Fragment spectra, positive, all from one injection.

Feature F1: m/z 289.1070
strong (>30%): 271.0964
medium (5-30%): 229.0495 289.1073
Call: Ion formula probably C16H17O5+. Possibly formed in the source. Confidence 0.54. Retention time: 9.3 min.
Peak formulas, by exact mass: m/z 229.0495 C13H9O4+ (C3H8O lost) | m/z 271.0964 C16H15O4+ (H2O lost) | m/z 289.1073 C16H17O5+ precursor

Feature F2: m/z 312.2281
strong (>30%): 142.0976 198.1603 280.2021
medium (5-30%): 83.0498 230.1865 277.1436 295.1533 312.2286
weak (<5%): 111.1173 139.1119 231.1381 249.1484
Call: Ranked ion formulas (unconfirmed): C16H30N3O3+ 0.54. Top candidate: [M+H]+ of C16H29N3O3. Under C16H30N3O3+: fragment formulas: 280.2021 C15H26N3O2+, 230.1865 C11H24N3O2+, 198.1603 C10H20N3O+, 142.0976 C6H12N3O+, 111.1173 C8H15+, 83.0498 C5H7O+. Mass differences fit CH4O to 280.2021. Retention time: 6.8 min.

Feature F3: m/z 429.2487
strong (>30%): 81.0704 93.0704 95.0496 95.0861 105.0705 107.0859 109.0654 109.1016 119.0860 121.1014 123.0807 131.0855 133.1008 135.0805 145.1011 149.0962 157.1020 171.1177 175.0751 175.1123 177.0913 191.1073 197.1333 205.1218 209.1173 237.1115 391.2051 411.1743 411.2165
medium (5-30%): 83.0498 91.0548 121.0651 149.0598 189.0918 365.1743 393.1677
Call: C22H37O8+; most likely C22H36O8 as [M+H]+. No structure assigned. This scan alone may not settle the call. Confidence 0.84. Retention time: 8.3 min.
Peak formulas, by exact mass: m/z 81.0704 C6H9+ | m/z 83.0498 C5H7O+ | m/z 91.0548 C7H7+ | m/z 93.0704 C7H9+ | m/z 95.0496 C6H7O+ | m/z 95.0861 C7H11+ | m/z 105.0705 C8H9+ | m/z 107.0859 C8H11+ | m/z 109.0654 C7H9O+ | m/z 109.1016 C8H13+ | m/z 119.0860 C9H11+ | m/z 121.0651 C8H9O+ | m/z 121.1014 C9H13+ | m/z 123.0807 C8H11O+ | m/z 131.0855 C10H11+ | m/z 133.1008 C10H13+ | m/z 135.0805 C9H11O+ | m/z 149.0598 C9H9O2+ | m/z 149.0962 C10H13O+ | m/z 157.1020 C12H13+ | m/z 171.1177 C13H15+ | m/z 175.0751 C11H11O2+ | m/z 175.1123 C12H15O+ | m/z 177.0913 C11H13O2+ | m/z 189.0918 C12H13O2+ | m/z 191.1073 C12H15O2+ | m/z 197.1333 C15H17+ | m/z 209.1173 C12H17O3+

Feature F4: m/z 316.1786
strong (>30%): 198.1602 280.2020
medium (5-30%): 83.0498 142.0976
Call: Ranked ion formulas (unconfirmed): C15H27ClN3O2+ 0.10. Mass differences fit HCl to 280.2020. Low-mass fragments fit 142.0976 C6H12N3O+, 83.0498 C5H7O+. Retention time: 8.2 min.

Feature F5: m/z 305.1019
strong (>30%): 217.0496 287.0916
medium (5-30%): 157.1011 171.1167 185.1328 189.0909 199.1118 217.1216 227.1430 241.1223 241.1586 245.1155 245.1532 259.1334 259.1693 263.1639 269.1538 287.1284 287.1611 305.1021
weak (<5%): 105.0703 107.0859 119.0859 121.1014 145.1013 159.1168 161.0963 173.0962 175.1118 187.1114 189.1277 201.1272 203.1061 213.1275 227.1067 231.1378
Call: Ion formula probably C16H17O6+. Confidence 0.77. Retention time: 6.8 min.
Peak formulas, by exact mass: m/z 107.0859 C8H11+ | m/z 157.1011 C12H13+ | m/z 159.1168 C12H15+ | m/z 171.1167 C13H15+ | m/z 173.0962 C12H13O+ | m/z 187.1114 C13H15O+ | m/z 189.0909 C12H13O2+ | m/z 199.1118 C14H15O+ | m/z 217.0496 C12H9O4+ (C4H8O2 lost) | m/z 287.0916 C16H15O5+ (H2O lost) | m/z 305.1021 C16H17O6+ precursor

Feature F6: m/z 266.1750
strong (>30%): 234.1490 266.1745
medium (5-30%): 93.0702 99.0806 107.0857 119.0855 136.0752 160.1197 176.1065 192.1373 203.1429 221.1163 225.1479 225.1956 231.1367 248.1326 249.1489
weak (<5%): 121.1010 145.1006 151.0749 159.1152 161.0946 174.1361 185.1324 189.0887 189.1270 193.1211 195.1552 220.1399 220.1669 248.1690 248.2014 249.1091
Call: Composition C15H24NO3+; not identified further. This scan alone may not settle the call. Confidence 0.98. Retention time: 8.5 min.
Peak formulas, by exact mass: m/z 93.0702 C7H9+ | m/z 99.0806 C6H11O+ | m/z 107.0857 C8H11+ | m/z 119.0855 C9H11+ | m/z 121.1010 C9H13+ | m/z 136.0752 C8H10NO+ | m/z 189.1270 C13H17O+ (C2H7NO2 lost) | m/z 203.1429 C14H19O+ (CH5NO2 lost) | m/z 234.1490 C14H20NO2+ (CH4O lost) | m/z 249.1489 C15H21O3+ (NH3 lost) | m/z 266.1745 C15H24NO3+ precursor

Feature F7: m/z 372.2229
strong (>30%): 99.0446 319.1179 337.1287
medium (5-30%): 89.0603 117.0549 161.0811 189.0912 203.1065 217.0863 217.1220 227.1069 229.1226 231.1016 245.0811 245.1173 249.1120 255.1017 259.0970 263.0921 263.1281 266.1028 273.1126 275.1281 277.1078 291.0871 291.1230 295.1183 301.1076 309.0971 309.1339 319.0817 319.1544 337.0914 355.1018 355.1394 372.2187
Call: Composition C15H34NO9+; not identified further. This scan alone may not settle the call. Much of the strong signal is not assigned to this ion. Retention time: 3.7 min.

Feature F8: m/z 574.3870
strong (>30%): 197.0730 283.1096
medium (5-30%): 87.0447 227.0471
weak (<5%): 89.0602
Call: Ranked ion formulas (unconfirmed): C30H57NO7P+ 0.88. Top candidate: [M+H]+ of C30H56NO7P. Under C30H57NO7P+: peaks explained: 283.1096 C14H20O4P+, 227.0471 C10H12O4P+, 87.0447 C4H7O2+. Retention time: 12.0 min.

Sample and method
Source given for the study: environmental samples
Mass spectrometer: Q Exactive
Preparation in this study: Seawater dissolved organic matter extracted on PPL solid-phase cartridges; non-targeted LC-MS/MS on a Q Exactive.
Extract: PPL solid-phase extraction
Material: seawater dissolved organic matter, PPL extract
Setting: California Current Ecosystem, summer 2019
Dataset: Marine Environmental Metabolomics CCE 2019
